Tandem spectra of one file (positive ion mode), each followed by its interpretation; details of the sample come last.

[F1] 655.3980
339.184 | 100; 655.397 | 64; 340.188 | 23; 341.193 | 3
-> Ion formula C40H56NaO6+; adduct and structure open. Much of the strong signal is not assigned to this ion. Elutes at 6.1 min.

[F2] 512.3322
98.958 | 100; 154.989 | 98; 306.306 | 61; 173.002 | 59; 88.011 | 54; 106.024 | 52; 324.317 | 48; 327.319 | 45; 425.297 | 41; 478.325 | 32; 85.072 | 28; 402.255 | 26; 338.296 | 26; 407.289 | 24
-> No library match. No formula scored well. Elutes at 6.1 min.

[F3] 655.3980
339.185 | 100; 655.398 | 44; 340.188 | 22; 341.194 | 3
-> Ion formula C40H56NaO6+; adduct and structure open. Much of the strong signal is not assigned to this ion. Elutes at 6.2 min.

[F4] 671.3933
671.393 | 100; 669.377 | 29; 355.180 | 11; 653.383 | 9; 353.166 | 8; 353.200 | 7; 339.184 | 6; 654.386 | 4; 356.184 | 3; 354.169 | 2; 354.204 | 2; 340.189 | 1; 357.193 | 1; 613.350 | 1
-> Best ion formula, uncertain: C40H56NaO7+. Another ion of the same compound would help confirm this. Elutes at 6.2 min.

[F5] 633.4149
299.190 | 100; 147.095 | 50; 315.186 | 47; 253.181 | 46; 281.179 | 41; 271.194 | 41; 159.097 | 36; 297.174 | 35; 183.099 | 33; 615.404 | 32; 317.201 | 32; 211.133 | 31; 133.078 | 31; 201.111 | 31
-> Ion formula C40H57O6+; adduct and structure open. Another ion of the same compound would help confirm this. Much of the strong signal is not assigned to this ion. Elutes at 6.2 min.

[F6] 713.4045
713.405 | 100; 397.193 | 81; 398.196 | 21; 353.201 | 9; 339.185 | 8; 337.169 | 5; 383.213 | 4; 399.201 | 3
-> Best ion formula, uncertain: C42H58NaO8+. Another ion of the same compound would help confirm this. Elutes at 6.2 min.

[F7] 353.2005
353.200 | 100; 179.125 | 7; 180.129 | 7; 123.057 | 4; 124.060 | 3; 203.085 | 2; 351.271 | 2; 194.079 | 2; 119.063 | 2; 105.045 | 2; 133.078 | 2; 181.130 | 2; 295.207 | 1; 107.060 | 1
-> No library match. No formula scored well. Fragments with one fitting formula: 105.045 C6H5N2+. Elutes at 6.2 min.

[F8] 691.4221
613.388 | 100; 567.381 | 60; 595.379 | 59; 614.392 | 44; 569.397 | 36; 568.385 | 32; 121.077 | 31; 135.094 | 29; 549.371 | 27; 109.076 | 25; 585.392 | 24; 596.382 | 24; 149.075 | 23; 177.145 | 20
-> Best ion formula, uncertain: C42H59O8+. A better scan would help confirm this. Elutes at 6.2 min.

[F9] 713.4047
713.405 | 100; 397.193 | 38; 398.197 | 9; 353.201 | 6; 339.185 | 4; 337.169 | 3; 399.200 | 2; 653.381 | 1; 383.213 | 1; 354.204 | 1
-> Best ion formula, uncertain: C42H58NaO8+. Another ion of the same compound would help confirm this. Elutes at 6.2 min.

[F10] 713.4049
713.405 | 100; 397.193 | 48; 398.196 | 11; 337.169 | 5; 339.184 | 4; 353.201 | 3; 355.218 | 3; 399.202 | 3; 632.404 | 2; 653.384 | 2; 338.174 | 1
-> Best ion formula, uncertain: C42H58NaO8+. Another ion of the same compound would help confirm this. Elutes at 6.3 min.

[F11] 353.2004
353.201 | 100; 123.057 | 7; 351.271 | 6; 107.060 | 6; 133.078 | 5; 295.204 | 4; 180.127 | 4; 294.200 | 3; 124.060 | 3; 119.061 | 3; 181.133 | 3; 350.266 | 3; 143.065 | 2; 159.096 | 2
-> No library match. No formula scored well. Fragments with one fitting formula: 107.060 C6H7N2+. Elutes at 6.3 min.

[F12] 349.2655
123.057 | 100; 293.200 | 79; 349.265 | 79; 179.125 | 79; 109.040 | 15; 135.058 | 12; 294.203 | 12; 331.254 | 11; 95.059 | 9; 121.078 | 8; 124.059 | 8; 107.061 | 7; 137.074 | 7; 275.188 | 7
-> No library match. No formula scored well. Neutral losses: H2O to 331.254. Fragments with one fitting formula: 109.040 C5H5N2O+, 107.061 C6H7N2+. Elutes at 6.3 min.

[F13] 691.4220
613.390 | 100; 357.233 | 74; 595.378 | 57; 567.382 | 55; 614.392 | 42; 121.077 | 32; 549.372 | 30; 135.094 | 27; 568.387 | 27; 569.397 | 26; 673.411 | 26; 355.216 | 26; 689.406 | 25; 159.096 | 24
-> Best ion formula, uncertain: C42H59O8+. A better scan would help confirm this. Elutes at 6.3 min.

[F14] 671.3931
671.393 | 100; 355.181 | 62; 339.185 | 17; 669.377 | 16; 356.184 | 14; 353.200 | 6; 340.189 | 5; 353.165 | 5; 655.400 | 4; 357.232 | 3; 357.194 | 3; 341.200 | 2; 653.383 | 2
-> Best ion formula, uncertain: C40H56NaO7+. Another ion of the same compound would help confirm this. Elutes at 6.3 min.

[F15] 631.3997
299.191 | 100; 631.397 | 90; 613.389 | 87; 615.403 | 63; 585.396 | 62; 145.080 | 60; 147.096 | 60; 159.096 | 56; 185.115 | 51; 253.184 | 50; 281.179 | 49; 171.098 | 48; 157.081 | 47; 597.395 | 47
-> Best ion formula, uncertain: C40H55O6+. Another ion of the same compound would help confirm this. Much of the strong signal is not assigned to this ion. Elutes at 6.3 min.

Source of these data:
Species: Sarcophyton glaucum
Acquired on: maXis
Latitude and longitude as deposited: 7.18 N, 134.36 E
Extract: dichloromethane-methanol (1:1)
Genotype: clade F
Method: C18 reverse phase, ESI positive, maXis
Material: soft coral tissue, dried
Data set: Sarcophyton coral samples from Palau
